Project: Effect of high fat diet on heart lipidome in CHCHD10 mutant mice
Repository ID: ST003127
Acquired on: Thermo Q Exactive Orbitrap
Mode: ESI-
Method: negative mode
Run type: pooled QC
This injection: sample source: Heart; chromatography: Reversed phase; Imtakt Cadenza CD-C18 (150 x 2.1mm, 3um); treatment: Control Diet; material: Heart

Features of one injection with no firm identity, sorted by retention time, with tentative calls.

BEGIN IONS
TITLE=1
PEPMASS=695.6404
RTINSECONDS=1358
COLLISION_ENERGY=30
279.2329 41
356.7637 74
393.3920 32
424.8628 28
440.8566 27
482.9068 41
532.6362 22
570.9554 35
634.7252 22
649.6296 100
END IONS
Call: Likely inorganic or metal-containing ion. The spectrum may be mixed.

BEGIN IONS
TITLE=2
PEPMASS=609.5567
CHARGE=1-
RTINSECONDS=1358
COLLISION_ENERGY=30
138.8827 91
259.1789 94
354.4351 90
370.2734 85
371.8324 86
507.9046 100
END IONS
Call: Ion formula probably C37H73N2O4-. A better scan would help confirm this. Much of the strong signal is not assigned to this ion.

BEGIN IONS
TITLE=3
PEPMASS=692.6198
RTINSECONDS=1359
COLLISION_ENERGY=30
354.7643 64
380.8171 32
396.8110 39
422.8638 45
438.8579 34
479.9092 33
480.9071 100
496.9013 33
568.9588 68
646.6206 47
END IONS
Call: The ion is C43H82NO5-. Much of the strong signal is not assigned to this ion. The spectrum may be mixed.

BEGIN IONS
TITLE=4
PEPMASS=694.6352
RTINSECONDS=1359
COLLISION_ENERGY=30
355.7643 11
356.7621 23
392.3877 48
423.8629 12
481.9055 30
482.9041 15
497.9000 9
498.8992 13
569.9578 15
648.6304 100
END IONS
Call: The ion is C43H84NO5-.

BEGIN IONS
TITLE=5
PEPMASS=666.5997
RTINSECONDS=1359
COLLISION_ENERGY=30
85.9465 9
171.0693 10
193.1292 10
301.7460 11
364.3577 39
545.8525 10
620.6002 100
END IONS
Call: Likely inorganic or metal-containing ion.

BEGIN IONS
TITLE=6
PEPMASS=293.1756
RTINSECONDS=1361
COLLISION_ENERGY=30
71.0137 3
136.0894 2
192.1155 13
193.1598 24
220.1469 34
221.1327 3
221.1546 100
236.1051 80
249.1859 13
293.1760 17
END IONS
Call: Likely CC(C)(C)C1=CC(O)(CCC(=O)O)C=C(C(C)(C)C)C1=O or a close isomer (C17H26O4, [M-H]-). Likely class: Prenol lipids.
Chance of each structure for C17H26O4 [M-H]-: CC(C)(C)C1=CC(O)(CCC(=O)O)C=C(C(C)(C)C)C1=O (46%); other (54%)
Peak assignments: 293.1760 precursor; 249.1859 C16H25O2- (loss of CO2); 236.1051 C13H16O4-•; 221.1546 C14H21O2- (loss of C3H4O2); 220.1469 C14H20O2-•; 193.1598 C13H21O-; 192.1155 C12H16O2-•

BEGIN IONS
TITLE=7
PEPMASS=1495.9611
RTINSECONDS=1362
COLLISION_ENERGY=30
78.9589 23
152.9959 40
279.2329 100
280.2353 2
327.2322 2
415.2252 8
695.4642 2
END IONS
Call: Ion formula probably C85H141O17P2-. Likely class: Glycerophospholipids.
Peak assignments: 415.2252 C21H36O6P-; 279.2329 C18H31O2-; 152.9959 C3H6O5P-; 78.9589 O3P-

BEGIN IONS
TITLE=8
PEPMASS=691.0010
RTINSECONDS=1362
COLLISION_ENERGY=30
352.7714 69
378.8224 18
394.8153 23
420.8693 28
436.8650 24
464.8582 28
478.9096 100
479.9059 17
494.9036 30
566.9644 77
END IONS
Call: Likely inorganic or metal-containing ion.
